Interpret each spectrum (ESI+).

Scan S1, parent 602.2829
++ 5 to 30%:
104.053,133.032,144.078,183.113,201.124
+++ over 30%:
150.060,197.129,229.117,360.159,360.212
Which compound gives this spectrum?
No annotation. RT = 7.1 min

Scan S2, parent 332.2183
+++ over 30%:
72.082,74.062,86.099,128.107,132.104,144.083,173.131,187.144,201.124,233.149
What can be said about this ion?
Best ion formula, uncertain: C15H30N3O5+. A better scan would help confirm this. RT = 7.0 min

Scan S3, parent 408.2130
++ 5 to 30%:
86.097 [C5H12N+],144.079,145.078,261.169,262.087 [C17H12NO2+],390.163,408.218 [precursor]
+++ over 30%:
120.082 [C8H10N+],233.165 [C14H21N2O+],261.154
Identity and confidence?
C20H30N3O6+; most likely C20H29N3O6 as [M+H]+. No structure assigned. Estimated probability 0.82. RT = 6.9 min.
Possible structures for C20H29N3O6 [M+H]+ (probability): Phe-Leu-Glu, CC(C)CC(NC(=O)C(N)Cc1ccccc1)C(=O)NC(CCC(=O)O)C(=O)O 0.13 | Phe-Ile-Glu, CCC(C)C(NC(=O)C(N)Cc1ccccc1)C(=O)NC(CCC(=O)O)C(=O)O 0.12 | Leu-Phe-Glu, CC(C)CC(N)C(=O)NC(Cc1ccccc1)C(=O)NC(CCC(=O)O)C(=O)O 0.10 | none of these 0.65

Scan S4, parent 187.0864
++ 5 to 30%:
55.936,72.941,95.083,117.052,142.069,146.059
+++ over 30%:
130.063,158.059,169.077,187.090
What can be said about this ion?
Precursor loses H2O to 169.077. RT = 7.0 min

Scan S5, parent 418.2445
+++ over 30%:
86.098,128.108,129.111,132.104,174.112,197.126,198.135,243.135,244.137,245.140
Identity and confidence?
By mass alone: 128.108 C7H14NO+, 86.098 C5H12N+. Commonly read as 86.098 (leucine or isoleucine immonium), though other structures fit. RT = 7.2 min

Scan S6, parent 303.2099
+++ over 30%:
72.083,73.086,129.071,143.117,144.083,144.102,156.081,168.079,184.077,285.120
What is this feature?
By mass alone: 129.071 C10H9+. RT = 7.0 min

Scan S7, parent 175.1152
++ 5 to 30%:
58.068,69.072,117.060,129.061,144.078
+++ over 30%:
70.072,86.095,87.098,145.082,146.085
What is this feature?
Best ion formula, uncertain: C8H16NO3+. The selected precursor is its M+1 isotope peak. RT = 7.1 min

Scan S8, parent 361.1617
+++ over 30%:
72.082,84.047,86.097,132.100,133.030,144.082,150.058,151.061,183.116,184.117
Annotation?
The ion is C15H26N3O5S+. The selected precursor is its M+1 isotope peak. Estimated probability 0.93. RT = 7.1 min

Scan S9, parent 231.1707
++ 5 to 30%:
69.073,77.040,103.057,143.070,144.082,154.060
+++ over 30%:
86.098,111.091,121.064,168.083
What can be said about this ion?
Unknown. RT = 7.1 min

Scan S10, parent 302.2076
+ up to 5%:
57.060,302.211 [precursor]
++ 5 to 30%:
55.058,86.097 [C5H12N+],157.131,171.113 [C8H15N2O2+]
+++ over 30%:
72.083,132.102 [C6H14NO2+],143.119 [C7H15N2O+],203.139 [C9H19N2O3+ loss of C5H9NO]
Which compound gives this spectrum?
C14H28N3O4+; most likely C14H27N3O4 as [M+H]+. No structure assigned. Estimated probability 0.96. RT = 7.0 min.
Possible structures for C14H27N3O4 [M+H]+ (probability): Ala-Val-Ile, CCC(C)C(NC(=O)C(NC(=O)C(C)N)C(C)C)C(=O)O 0.17 | Ala-Val-Leu, CC(C)CC(NC(=O)C(NC(=O)C(C)N)C(C)C)C(=O)O 0.12 | none of these 0.71

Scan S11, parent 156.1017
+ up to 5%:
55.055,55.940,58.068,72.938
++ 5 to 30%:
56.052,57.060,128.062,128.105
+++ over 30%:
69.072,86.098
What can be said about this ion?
The ion is C8H14NO2+. Another ion of the same compound would help confirm this. Some main peaks are unassigned, so the spectrum may be mixed. RT = 7.2 min

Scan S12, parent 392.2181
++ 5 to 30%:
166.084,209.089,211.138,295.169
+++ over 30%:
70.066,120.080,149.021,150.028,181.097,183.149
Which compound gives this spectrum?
By mass alone: 70.066 C4H8N+. Commonly read as 70.066 (proline immonium), though other structures fit. RT = 6.9 min

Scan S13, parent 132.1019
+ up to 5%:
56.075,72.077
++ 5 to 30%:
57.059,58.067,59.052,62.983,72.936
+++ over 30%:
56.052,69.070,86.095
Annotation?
The ion is C6H14NO2+. A better scan would help confirm this. RT = 7.2 min

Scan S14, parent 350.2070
++ 5 to 30%:
70.066 [C4H8N+],103.056 [C8H7+],116.071 [C5H10NO2+],162.092 [C10H12NO+],207.113 [C11H15N2O2+],237.120
+++ over 30%:
86.098,120.081 [C8H10N+],233.165 [C14H21N2O+],350.206 [precursor]
Annotation?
[M+H]+ of C18H27N3O4; a weak lead is Phe-Ile-Ala, CCC(C)C(NC(=O)C(N)Cc1ccccc1)C(=O)NC(C)C(=O)O or something close to it. Class: Polypeptides. Estimated probability 0.51. RT = 6.9 min.
Possible structures for C18H27N3O4 [M+H]+ (probability): Phe-Ile-Ala, CCC(C)C(NC(=O)C(N)Cc1ccccc1)C(=O)NC(C)C(=O)O 0.03 | Leu-Phe-Ala, CC(C)CC(N)C(=O)NC(Cc1ccccc1)C(=O)NC(C)C(=O)O 0.03 | Ile-Phe-Ala, CCC(C)C(N)C(=O)NC(Cc1ccccc1)C(=O)NC(C)C(=O)O 0.03 | Phe-Ala-Ile, CCC(C)C(NC(=O)C(C)NC(=O)C(N)Cc1ccccc1)C(=O)O 0.03 | none of these 0.88

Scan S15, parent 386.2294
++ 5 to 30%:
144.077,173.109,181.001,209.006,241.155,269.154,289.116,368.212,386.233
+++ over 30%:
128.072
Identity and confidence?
By mass alone: 144.077 C5H10N3O2+, 128.072 C6H10NO2+. RT = 7.1 min

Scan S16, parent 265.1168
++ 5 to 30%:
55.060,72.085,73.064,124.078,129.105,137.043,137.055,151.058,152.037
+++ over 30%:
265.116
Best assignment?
The ion is C11H18N2NaO4+. Another ion of the same compound would help confirm this. RT = 7.1 min

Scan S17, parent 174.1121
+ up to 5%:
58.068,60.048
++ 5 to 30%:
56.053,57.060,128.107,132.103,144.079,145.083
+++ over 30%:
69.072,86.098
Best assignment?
The ion is C8H16NO3+. Another ion of the same compound would help confirm this. Some main peaks are unassigned, so the spectrum may be mixed. RT = 7.2 min

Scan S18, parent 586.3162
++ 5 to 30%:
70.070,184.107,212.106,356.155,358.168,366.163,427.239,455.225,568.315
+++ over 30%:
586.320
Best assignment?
No confident match or formula. RT = 7.0 min

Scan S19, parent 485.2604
++ 5 to 30%:
84.047,86.098,129.065 [C5H9N2O2+],141.066 [C6H9N2O2+],225.123 [C11H17N2O3+]
+++ over 30%:
132.102 [C6H14NO2+],197.128 [C10H17N2O2+],243.134 [C11H19N2O4+]
Which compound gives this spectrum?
Best ion formula, uncertain: C22H37N4O8+. Class: Carboxylic acids and derivatives. Estimated probability 0.90. RT = 7.2 min

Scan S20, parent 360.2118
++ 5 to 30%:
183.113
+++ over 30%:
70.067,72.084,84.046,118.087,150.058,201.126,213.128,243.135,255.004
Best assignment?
Best ion formula, uncertain: C16H30N3O6+. This spectrum alone may not be enough to confirm it. Some main peaks are unassigned, so the spectrum may be mixed. RT = 7.1 min

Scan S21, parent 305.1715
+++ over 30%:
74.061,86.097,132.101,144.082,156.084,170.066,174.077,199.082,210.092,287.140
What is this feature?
The ion is C13H25N2O6+. A better scan would help confirm this. RT = 7.1 min

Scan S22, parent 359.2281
++ 5 to 30%:
84.045 [C4H6NO+],117.104 [C5H13N2O+],144.083,194.079 [C5H12N3O5+],197.127
+++ over 30%:
72.083,211.108 [C10H15N2O3+],228.133 [C10H18N3O3+],242.150 [C11H20N3O3+],243.132
What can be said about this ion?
The ion is C16H31N4O5+. Class: Carboxylic acids and derivatives. Estimated probability 1.00. RT = 7.0 min

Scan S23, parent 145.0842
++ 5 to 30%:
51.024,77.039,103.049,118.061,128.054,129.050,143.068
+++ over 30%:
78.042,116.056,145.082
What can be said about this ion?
The ion is C10H10N+. The selected precursor is its M+1 isotope peak. RT = 7.1 min

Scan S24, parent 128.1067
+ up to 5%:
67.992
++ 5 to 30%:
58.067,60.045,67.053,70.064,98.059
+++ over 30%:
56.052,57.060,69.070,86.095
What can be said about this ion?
The ion is C7H14NO+. Some main peaks are unassigned, so the spectrum may be mixed. RT = 7.2 min

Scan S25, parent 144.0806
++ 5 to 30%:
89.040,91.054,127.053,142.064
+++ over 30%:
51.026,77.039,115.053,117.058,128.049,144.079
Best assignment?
By mass alone: 91.054 C7H7+, 89.040 C7H5+, 77.039 C6H5+. Commonly read as 91.054 (benzyl or tropylium), though other structures fit. RT = 7.0 min

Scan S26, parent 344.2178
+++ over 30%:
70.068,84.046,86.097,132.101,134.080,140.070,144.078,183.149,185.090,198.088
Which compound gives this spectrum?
By mass alone: 86.097 C5H12N+. RT = 7.1 min

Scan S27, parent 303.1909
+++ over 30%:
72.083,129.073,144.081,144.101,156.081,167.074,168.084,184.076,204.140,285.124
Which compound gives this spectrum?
By mass alone: 156.081 C11H10N+, 144.081 C10H10N+. RT = 7.0 min

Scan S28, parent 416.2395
++ 5 to 30%:
84.045 [C4H6NO+],144.080 [C10H10N+],156.103 [C8H14NO2+],225.125 [C11H17N2O3+]
+++ over 30%:
86.097 [C5H12N+],128.107 [C7H14NO+],132.102 [C6H14NO2+],174.112 [C8H16NO3+],197.129 [C10H17N2O2+],243.135 [C11H19N2O4+]
Which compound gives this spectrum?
C19H34N3O7+; most likely C19H33N3O7 as [M+H]+. No structure assigned. Estimated probability 0.81. RT = 7.2 min

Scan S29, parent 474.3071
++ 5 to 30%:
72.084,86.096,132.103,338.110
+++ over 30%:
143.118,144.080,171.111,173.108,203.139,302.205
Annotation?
By mass alone: 132.103 C6H14NO2+, 86.096 C5H12N+. RT = 7.0 min

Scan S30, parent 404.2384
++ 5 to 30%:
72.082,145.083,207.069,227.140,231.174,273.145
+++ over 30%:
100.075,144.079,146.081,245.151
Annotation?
By mass alone: 146.081 C6H12NO3+, 72.082 C4H10N+. RT = 7.0 min

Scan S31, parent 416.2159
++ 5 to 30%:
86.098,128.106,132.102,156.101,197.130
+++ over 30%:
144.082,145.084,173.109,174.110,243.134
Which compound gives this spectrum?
By mass alone: 144.082 C10H10N+, 86.098 C5H12N+. Commonly read as 86.098 (leucine or isoleucine immonium), though other structures fit. RT = 7.1 min

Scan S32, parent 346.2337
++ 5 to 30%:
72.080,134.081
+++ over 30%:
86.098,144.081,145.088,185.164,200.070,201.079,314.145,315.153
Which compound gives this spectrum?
Best ion formula, uncertain: C16H32N3O5+. Another ion of the same compound would help confirm this. RT = 7.0 min

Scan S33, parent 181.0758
++ 5 to 30%:
77.043,89.039 [C7H5+ loss of C5H4N2],117.053,125.041,152.050 [C11H6N+ loss of CH3N]
+++ over 30%:
127.054 [C10H7+ loss of C2H2N2],130.066,154.065 [C11H8N+ loss of HCN],179.068,181.076
Best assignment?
C12H9N2+; most likely C12H8N2 as [M+H]+. No structure assigned. A better scan would help confirm this. Estimated probability 0.90. RT = 7.1 min.
Possible structures for C12H8N2 [M+H]+ (probability): 1,10-Phenanthroline, c1cnc2c(c1)ccc1cccnc12 0.30 | 1,7-phenanthroline, c1cnc2c(c1)ccc1ncccc12 0.13 | none of these 0.57

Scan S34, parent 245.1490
++ 5 to 30%:
55.939,72.939,142.978,151.115,171.066 [C8H11O4+ loss of C3H10N2],184.103,227.119
+++ over 30%:
86.061 [C4H8NO+],86.097 [C5H12N+],132.100
Identity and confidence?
C11H21N2O4+; most likely C11H20N2O4 as [M+H]+. No structure assigned. Class: Carboxylic acids and derivatives. Estimated probability 0.89. RT = 7.0 min.
Possible structures for C11H20N2O4 [M+H]+ (probability): hydroxyprolyl-l-leucine, CC(C)CC(NC(=O)C1CC(O)CN1)C(=O)O 0.19 | Hydroxyprolyl-Isoleucine, CCC(C)C(NC(=O)C1CC(O)CN1)C(=O)O 0.13 | CC(C)CC(N)C(=O)N1CC(O)CC1C(=O)O 0.04 | none of these 0.64

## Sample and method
Source given for the study: vinegar
Mass spectrometer: Agilent 5977B,  TripleTOF5600
Sample metadata: material: commercial vinegar
Project: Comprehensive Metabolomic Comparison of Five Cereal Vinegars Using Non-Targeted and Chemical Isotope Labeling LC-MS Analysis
Tags: GC-MS, LC-MS
Accession: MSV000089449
